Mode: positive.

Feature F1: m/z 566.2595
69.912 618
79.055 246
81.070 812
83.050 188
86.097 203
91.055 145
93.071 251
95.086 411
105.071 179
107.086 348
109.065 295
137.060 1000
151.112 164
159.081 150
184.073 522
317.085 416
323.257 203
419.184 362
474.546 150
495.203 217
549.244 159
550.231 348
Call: Fragments with one fitting formula: 151.112 C10H15O+, 137.060 C8H9O2+, 109.065 C7H9O+, 107.086 C8H11+, 105.071 C8H9+, 95.086 C7H11+, 83.050 C5H7O+, 81.070 C6H9+. Collision energy 27.5.

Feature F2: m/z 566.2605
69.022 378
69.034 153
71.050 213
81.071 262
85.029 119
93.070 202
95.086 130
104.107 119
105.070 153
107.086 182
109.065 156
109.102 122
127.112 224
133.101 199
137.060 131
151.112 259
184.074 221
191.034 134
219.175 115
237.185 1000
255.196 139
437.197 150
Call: Fragments with one fitting formula: 151.112 C10H15O+, 137.060 C8H9O2+, 133.101 C10H13+, 127.112 C8H15O+, 109.102 C8H13+, 109.065 C7H9O+, 107.086 C8H11+, 105.070 C8H9+, 104.107 C5H14NO+, 93.070 C7H9+, 85.029 C4H5O2+, 81.071 C6H9+. Collision energy 27.5.

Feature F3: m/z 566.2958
81.071 292 [C6H9+]
91.055 224 [C7H7+]
95.050 293 [C6H7O+]
95.086 194 [C7H11+]
97.029 185 [C5H5O2+]
105.070 182 [C8H9+]
107.086 165 [C8H11+]
109.065 274 [C7H9O+]
119.086 249 [C9H11+]
131.086 203 [C10H11+]
137.060 269 [C8H9O2+]
143.086 179 [C11H11+]
145.101 180 [C11H13+]
147.081 158 [C10H11O+]
157.101 206 [C12H13+]
175.112 151 [C12H15O+]
427.248 351 [C26H35O5+]
437.233 1000 [C27H33O5+]
455.243 705 [C27H35O6+]
467.242 521 [C28H35O6+ (loss of CH9NO4)]
485.253 317 [C28H37O7+ (loss of CH7NO3)]
513.249 151 [C29H37O8+ (loss of 2 H2O + NH3)]
Call: Tentative composition C29H44NO10+. Confidence 0.63. Collision energy 27.5.
Ranked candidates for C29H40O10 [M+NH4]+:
CC1=CC2OC3CC4OC(=O)C=CC=CC(C(C)O)OCC(O)C(C)CC(=O)OCC2(CC1O)C4(C)C31CO1 (29%)
other (71%)

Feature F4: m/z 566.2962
69.097 238
79.055 97 [C6H7+]
81.071 136 [C6H9+]
93.070 133 [C7H9+]
105.070 140 [C8H9+]
107.086 100 [C8H11+]
109.065 199 [C7H9O+]
119.086 116 [C9H11+]
121.101 113 [C9H13+]
137.060 133 [C8H9O2+]
143.086 126 [C11H11+]
145.102 127 [C11H13+]
157.101 101 [C12H13+]
255.196 100 [C15H27O3+]
311.200 114
407.222 124 [C26H31O4+]
425.235 133
471.238 555 [C27H35O7+ (loss of C2H9NO3)]
487.266 100
489.248 1000 [C27H37O8+ (loss of C2H7NO2)]
513.252 214
531.261 220 [C29H39O9+ (loss of H2O + NH3)]
Call: Tentative composition C29H44NO10+. Confidence 0.89. Collision energy 27.5.

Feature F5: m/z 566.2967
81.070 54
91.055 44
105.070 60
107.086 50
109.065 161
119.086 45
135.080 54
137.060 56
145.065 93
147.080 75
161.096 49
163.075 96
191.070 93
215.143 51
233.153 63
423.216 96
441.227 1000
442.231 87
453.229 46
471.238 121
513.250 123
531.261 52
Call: Fragments with one fitting formula: 147.080 C10H11O+, 135.080 C9H11O+, 109.065 C7H9O+, 105.070 C8H9+, 81.070 C6H9+. Collision energy 27.5.

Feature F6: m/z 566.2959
83.050 365 [C5H7O+]
91.055 313 [C7H7+]
107.086 195 [C8H11+]
117.070 330 [C9H9+]
119.086 288 [C9H11+]
135.081 178 [C9H11O+]
145.065 857 [C10H9O+]
147.081 399 [C10H11O+]
163.075 448 [C10H11O2+]
191.071 240 [C11H11O3+]
209.081 264 [C11H13O4+]
245.154 520 [C16H21O2+]
340.130 194
371.149 350
385.165 183
397.164 182
415.175 384
453.229 188 [C27H33O6+]
471.238 325 [C27H35O7+ (loss of C2H9NO3)]
517.243 321 [C28H37O9+ (loss of CH7NO)]
531.259 1000 [C29H39O9+ (loss of H2O + NH3)]
549.268 311
Call: Tentative composition C29H44NO10+. Confidence 0.86. Collision energy 27.5.

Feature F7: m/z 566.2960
81.071 192 [C6H9+]
95.050 142 [C6H7O+]
99.045 110 [C5H7O2+]
109.065 219 [C7H9O+]
119.086 132 [C9H11+]
123.081 118 [C8H11O+]
137.060 220 [C8H9O2+]
159.081 113 [C11H11O+]
169.101 132 [C13H13+]
288.058 117
311.201 117 [C21H27O2+]
387.217 340 [C23H31O5+]
407.223 251 [C26H31O4+]
419.223 119 [C27H31O4+]
425.232 1000 [C26H33O5+]
437.232 668 [C27H33O5+]
449.232 162 [C28H33O5+]
465.227 138 [C28H33O6+]
467.244 261 [C28H35O6+ (loss of CH9NO4)]
483.238 166 [C28H35O7+ (loss of CH9NO3)]
501.249 329 [C28H37O8+ (loss of CH7NO2)]
513.254 172
Call: Tentative composition C29H44NO10+. Confidence 0.84. Collision energy 27.5.
Ranked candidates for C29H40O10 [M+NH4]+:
CC1=CC2OC3CC4OC(=O)C=CC=CC(C(C)O)OCC(O)C(C)CC(=O)OCC2(CC1O)C4(C)C31CO1 (38%)
other (62%)

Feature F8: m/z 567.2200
69.016 10
69.020 22
205.085 5 [C10H14NaO3+]
221.080 7 [C10H14NaO4+]
231.100 7 [C12H16NaO3+]
259.095 6 [C13H16NaO4+]
273.111 8 [C14H18NaO4+]
289.104 6
290.114 17 [C14H19NaO5+•]
306.108 6 [C14H19NaO6+•]
325.141 7 [C18H22NaO4+]
343.152 12 [C18H24NaO5+]
401.157 7 [C20H26NaO7+]
449.191 8
477.228 7
495.237 9 [C27H36NaO7+ (loss of C2O3)]
521.217 18 [C28H34NaO8+ (loss of CH2O2)]
523.230 30 [C28H36NaO8+ (loss of CO2)]
539.225 56 [C28H36NaO9+ (loss of CO)]
549.209 42 [C29H34NaO9+ (loss of H2O)]
550.209 6
567.220 1000 [C29H36NaO10+ precursor]
Call: Tentative composition C29H36NaO10+. Confidence 0.87. Collision energy 27.5.

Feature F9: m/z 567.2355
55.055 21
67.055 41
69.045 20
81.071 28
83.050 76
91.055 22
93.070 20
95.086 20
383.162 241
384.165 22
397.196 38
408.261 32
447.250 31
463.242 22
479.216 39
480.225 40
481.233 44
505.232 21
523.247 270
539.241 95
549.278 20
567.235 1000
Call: Mass differences fit CO to 539.241, CO2 to 523.247. Fragments with one fitting formula: 95.086 C7H11+, 93.070 C7H9+, 91.055 C7H7+, 83.050 C5H7O+. Collision energy 27.5.

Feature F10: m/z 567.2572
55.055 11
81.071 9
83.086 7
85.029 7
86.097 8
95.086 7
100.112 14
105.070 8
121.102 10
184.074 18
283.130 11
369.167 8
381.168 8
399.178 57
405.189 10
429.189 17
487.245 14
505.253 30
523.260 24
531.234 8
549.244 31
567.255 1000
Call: Fragments with one fitting formula: 121.102 C9H13+, 105.070 C8H9+, 100.112 C6H14N+, 95.086 C7H11+, 85.029 C4H5O2+. Collision energy 27.5.

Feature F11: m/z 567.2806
93.069 70
105.069 87
107.084 71
109.064 127
119.084 116
131.084 78
143.084 96
145.099 108
157.101 86 [C12H13+]
161.096 72 [C11H13O+]
169.101 78 [C13H13+]
293.189 73
311.201 93 [C21H27O2+]
443.242 74 [C26H35O6+]
453.227 132 [C27H33O6+]
471.238 509 [C27H35O7+ (loss of C2H8O4)]
487.272 124
489.249 1000 [C27H37O8+ (loss of C2H6O3)]
490.252 92
505.280 99 [C28H41O8+ (loss of CH2O3)]
513.249 152 [C29H37O8+ (loss of 3 H2O)]
531.259 174 [C29H39O9+ (loss of 2 H2O)]
Call: C29H43O11+; most likely C29H42O11 as [M+H]+. No structure assigned. Confidence 0.84. Collision energy 27.5.

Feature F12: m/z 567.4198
67.055 204 [C5H7+]
79.055 239 [C6H7+]
81.071 429 [C6H9+]
91.055 385 [C7H7+]
93.071 501 [C7H9+]
95.086 373 [C7H11+]
105.070 732 [C8H9+]
107.086 391 [C8H11+]
109.102 303 [C8H13+]
119.086 756 [C9H11+]
121.101 483 [C9H13+]
131.086 284 [C10H11+]
133.101 380 [C10H13+]
143.086 304 [C11H11+]
145.101 474 [C11H13+]
147.081 263 [C10H11O+]
157.101 337 [C12H13+]
159.117 253 [C12H15+]
165.091 453 [C10H13O2+]
221.154 1000 [C14H21O2+]
284.295 378
567.420 881 [C40H55O2+ precursor]
Call: C40H55O2+; most likely C40H54O2 as [M+H]+. No structure assigned. Class: Prenol lipids. Confidence 0.80. Collision energy 27.5.
Ranked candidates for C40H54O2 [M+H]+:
Diatoxanthin, CC(C#CC1=C(C)CC(O)CC1(C)C)=CC=CC(C)=CC=CC=C(C)C=CC=C(C)C=CC1=C(C)CC(O)CC1(C)C (7%)
CC(C#CC1=C(C)CCCC1(C)C)=CC=CC(C)=CC=CC=C(C)C=CC=C(C)C=CC12OC(CC1(C)C)CC2(C)O (in silico) (3%)
other (90%)

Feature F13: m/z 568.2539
69.087 74
105.034 80 [C7H5O+]
295.096 117
299.091 98
310.119 147
312.098 99
313.106 72
325.108 139 [C19H17O5+]
326.115 128 [C19H18O5+•]
327.086 89
340.130 275 [C20H20O5+•]
341.101 130
341.138 199 [C20H21O5+]
342.109 181
351.123 96 [C21H19O5+]
356.125 227 [C20H20O6+•]
366.146 127 [C22H22O5+•]
371.149 407 [C21H23O6+]
373.129 185 [C20H21O7+]
383.150 98 [C22H23O6+]
415.175 1000 [C23H27O7+]
416.179 91
Call: Tentative composition C31H38NO9+. Confidence 0.88. Collision energy 27.5.

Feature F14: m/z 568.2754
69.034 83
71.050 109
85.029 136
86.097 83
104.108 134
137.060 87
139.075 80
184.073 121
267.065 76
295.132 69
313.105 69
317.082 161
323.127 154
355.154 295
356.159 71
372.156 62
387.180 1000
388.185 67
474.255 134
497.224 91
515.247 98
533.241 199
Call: C28H42NO11+; most likely C28H38O11 as [M+NH4]+. No structure assigned. Collision energy 27.5.

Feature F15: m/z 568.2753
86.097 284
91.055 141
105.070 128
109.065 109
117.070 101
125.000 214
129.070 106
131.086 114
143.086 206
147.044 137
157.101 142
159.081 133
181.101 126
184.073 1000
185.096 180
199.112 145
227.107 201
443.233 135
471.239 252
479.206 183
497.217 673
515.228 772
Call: Ranked ion formulas (unconfirmed): C28H42NO11+, score 0.87. If C28H42NO11+: assigned ions: 515.228 C28H35O9+, 497.217 C28H33O8+, 479.206 C28H31O7+, 471.239 C27H35O7+, 227.107 C15H15O2+, 199.112 C14H15O+, 185.096 C13H13O+, 181.101 C14H13+, 159.081 C11H11O+, 157.101 C12H13+, 147.044 C9H7O2+, 143.086 C11H11+, 131.086 C10H11+, 129.070 C10H9+, 117.070 C9H9+, 109.065 C7H9O+, 105.070 C8H9+, 91.055 C7H7+. Collision energy 27.5.

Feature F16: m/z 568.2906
91.055 115 [C7H7+]
105.034 57 [C7H5O+]
105.070 500 [C8H9+]
295.130 95
299.091 88 [C17H15O5+]
313.106 104
317.102 82 [C17H17O6+]
318.110 105 [C17H18O6+•]
323.128 148 [C20H19O4+]
327.121 65
332.125 104 [C18H20O6+•]
337.142 174
338.149 105
345.133 87
355.154 135 [C21H23O5+]
369.170 245 [C22H25O5+]
370.178 217 [C22H26O5+•]
386.172 70
401.196 1000 [C23H29O6+]
501.229 58 [C31H33O6+ (loss of CH9NO2)]
533.253 912 [C32H37O7+ (loss of H2O + NH3)]
534.257 117
Call: Tentative composition C32H42NO8+. Confidence 0.75. Collision energy 27.5.

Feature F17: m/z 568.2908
79.055 395 [C6H7+]
81.071 933 [C6H9+]
91.055 525 [C7H7+]
105.070 420 [C8H9+]
109.065 351 [C7H9O+]
119.086 295 [C9H11+]
137.060 843 [C8H9O2+]
143.086 310 [C11H11+]
155.086 362 [C12H11+]
159.081 388 [C11H11O+]
169.102 316 [C13H13+]
185.096 389 [C13H13O+]
223.112 295 [C16H15O+]
345.184 396
363.196 437 [C24H27O3+]
455.223 611 [C30H31O4+]
473.233 1000 [C30H33O5+ (loss of C2H9NO3)]
491.242 782
505.262 485
515.244 372 [C32H35O6+ (loss of 2 H2O + NH3)]
533.255 473 [C32H37O7+ (loss of H2O + NH3)]
551.261 364
Call: Tentative composition C32H42NO8+. Confidence 0.80. Collision energy 27.5.

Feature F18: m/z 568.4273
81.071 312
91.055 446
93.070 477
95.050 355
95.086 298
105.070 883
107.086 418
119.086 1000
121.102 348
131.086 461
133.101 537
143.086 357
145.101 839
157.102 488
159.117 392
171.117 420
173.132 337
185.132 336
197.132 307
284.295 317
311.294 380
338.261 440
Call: Fragments with one fitting formula: 173.132 C13H17+, 171.117 C13H15+, 159.117 C12H15+, 157.102 C12H13+, 145.101 C11H13+, 143.086 C11H11+, 133.101 C10H13+, 131.086 C10H11+, 121.102 C9H13+, 119.086 C9H11+, 107.086 C8H11+, 105.070 C8H9+, 95.086 C7H11+, 95.050 C6H7O+, 93.070 C7H9+, 91.055 C7H7+. Possible markers: 91.055 (benzyl or tropylium). Collision energy 27.5.

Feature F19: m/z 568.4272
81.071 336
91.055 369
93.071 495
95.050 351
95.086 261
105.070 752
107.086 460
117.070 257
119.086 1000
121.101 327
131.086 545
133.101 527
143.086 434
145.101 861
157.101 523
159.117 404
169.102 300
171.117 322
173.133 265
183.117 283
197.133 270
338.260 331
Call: Fragments with one fitting formula: 173.133 C13H17+, 171.117 C13H15+, 169.102 C13H13+, 159.117 C12H15+, 157.101 C12H13+, 145.101 C11H13+, 143.086 C11H11+, 133.101 C10H13+, 131.086 C10H11+, 121.101 C9H13+, 119.086 C9H11+, 117.070 C9H9+, 107.086 C8H11+, 105.070 C8H9+, 95.086 C7H11+, 95.050 C6H7O+, 93.071 C7H9+, 91.055 C7H7+. Possible markers: 91.055 (benzyl or tropylium). Collision energy 27.5.

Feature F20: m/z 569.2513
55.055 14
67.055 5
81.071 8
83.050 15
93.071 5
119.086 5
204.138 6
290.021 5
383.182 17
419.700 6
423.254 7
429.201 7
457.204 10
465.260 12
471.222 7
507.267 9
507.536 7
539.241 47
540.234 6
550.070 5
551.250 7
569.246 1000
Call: Mass differences fit CH2O to 539.241. Fragments with one fitting formula: 119.086 C9H11+, 67.055 C5H7+. Collision energy 27.5.

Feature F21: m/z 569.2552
229.069 26 [C8H14NaO6+]
275.162 67 [C15H24NaO3+]
317.084 353 [C11H18NaO9+]
318.088 15
383.183 15
507.273 19
551.257 20
569.259 1000 [C26H42NaO12+ precursor]
Call: C26H42NaO12+; most likely C26H42O12 as [M+Na]+. No structure assigned. Confidence 0.86. Collision energy 27.5.

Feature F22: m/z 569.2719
383.183 241 [C21H28NaO5+]
384.185 19
439.245 9
463.245 8
481.257 16 [C27H38NaO6+ (loss of C3H4O3)]
489.261 11 [C29H38NaO5+ (loss of CH4O4)]
507.272 11 [C29H40NaO6+ (loss of CH2O3)]
551.262 18 [C30H40NaO8+ (loss of H2O)]
569.272 1000 [C30H42NaO9+ precursor]
Call: Tentative composition C30H42NaO9+. Confidence 0.84. Collision energy 27.5.

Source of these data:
Species named by the depositors: Schisandra chinensis
Mass spectrometer: Q Exactive
Title: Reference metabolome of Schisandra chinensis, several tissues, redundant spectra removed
